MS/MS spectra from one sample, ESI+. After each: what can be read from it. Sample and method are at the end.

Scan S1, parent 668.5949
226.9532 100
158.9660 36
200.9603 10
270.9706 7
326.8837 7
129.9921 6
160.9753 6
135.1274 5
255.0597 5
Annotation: Likely inorganic or metal-containing ion. Estimated probability 0.80. RT = 10.7 min

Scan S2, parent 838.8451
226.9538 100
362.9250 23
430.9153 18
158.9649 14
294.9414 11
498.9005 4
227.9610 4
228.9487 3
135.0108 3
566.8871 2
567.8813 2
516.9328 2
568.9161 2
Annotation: Likely salt cluster ion: C12H8O20F6Na11+. Estimated probability 0.89. RT = 10.9 min

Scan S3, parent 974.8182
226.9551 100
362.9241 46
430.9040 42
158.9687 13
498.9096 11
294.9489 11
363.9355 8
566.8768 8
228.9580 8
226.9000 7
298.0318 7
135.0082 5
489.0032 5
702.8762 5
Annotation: Ion formula probably C63H108NO6+. This scan alone may not settle the call. Much of the strong signal is not assigned to this ion. RT = 10.9 min

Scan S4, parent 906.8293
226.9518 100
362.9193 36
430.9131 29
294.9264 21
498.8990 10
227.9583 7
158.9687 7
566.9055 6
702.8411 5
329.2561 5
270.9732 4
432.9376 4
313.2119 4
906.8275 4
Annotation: Likely salt cluster ion: C13H13O26Na14+. Estimated probability 0.90. RT = 11.0 min

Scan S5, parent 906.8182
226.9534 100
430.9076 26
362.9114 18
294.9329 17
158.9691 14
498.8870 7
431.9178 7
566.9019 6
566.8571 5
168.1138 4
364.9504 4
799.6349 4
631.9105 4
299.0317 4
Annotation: Likely salt cluster ion: C13H13O26Na14+. This scan alone may not settle the call. Estimated probability 0.88. RT = 11.0 min

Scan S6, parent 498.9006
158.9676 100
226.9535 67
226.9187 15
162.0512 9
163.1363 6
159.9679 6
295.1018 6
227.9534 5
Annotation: Likely inorganic or metal-containing ion. Estimated probability 0.80. RT = 11.1 min

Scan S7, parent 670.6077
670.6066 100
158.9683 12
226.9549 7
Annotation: Likely inorganic or metal-containing ion. This scan alone may not settle the call. Estimated probability 0.73. RT = 11.5 min

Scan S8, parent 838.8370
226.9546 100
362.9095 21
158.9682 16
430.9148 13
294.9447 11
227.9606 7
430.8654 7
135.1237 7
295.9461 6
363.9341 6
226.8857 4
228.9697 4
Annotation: Likely salt cluster ion: C12H8O20F6Na11+. Estimated probability 0.89. RT = 11.5 min

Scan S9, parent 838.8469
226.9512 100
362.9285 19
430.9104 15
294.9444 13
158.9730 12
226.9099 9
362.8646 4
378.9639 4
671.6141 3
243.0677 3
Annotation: Likely salt cluster ion: C12H8O20F6Na11+. Estimated probability 0.89. RT = 11.5 min

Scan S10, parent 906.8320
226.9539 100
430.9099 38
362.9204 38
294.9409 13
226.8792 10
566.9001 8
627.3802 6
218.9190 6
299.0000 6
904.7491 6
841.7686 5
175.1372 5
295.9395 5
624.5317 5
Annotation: Likely salt cluster ion: C13H13O26Na14+. This scan alone may not settle the call. Estimated probability 0.85. RT = 11.6 min

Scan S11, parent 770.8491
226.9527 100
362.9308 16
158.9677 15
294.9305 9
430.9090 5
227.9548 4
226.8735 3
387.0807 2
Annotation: Likely salt cluster ion: C11H7O18F6Na10+. Estimated probability 0.90. RT = 11.7 min

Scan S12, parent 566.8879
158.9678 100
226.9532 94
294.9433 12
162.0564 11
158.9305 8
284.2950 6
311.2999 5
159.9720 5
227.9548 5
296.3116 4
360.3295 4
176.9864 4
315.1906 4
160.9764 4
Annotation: Likely inorganic or metal-containing ion. Estimated probability 0.80. RT = 11.8 min

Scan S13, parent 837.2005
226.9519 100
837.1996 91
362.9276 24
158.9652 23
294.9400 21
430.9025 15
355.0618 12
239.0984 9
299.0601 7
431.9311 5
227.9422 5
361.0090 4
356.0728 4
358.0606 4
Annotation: Likely siloxane background ion. This scan alone may not settle the call. Estimated probability 0.93. RT = 12.1 min

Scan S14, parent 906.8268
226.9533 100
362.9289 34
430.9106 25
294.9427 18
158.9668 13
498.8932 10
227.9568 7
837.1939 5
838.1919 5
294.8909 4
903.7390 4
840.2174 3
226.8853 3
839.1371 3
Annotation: Likely salt cluster ion: C13H13O26Na14+. Estimated probability 0.90. RT = 12.1 min

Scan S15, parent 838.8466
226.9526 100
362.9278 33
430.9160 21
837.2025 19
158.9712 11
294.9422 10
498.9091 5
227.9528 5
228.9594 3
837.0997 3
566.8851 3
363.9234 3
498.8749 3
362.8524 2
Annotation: Likely salt cluster ion: C12H8O20F6Na11+. Estimated probability 0.89. RT = 12.2 min

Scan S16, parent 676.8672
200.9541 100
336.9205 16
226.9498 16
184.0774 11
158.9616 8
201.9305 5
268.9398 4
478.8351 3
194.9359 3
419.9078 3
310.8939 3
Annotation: Likely inorganic or metal-containing ion. Estimated probability 0.80. RT = 12.3 min

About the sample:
Source given for the study: animalia
Mass spectrometer: maXis
Preparation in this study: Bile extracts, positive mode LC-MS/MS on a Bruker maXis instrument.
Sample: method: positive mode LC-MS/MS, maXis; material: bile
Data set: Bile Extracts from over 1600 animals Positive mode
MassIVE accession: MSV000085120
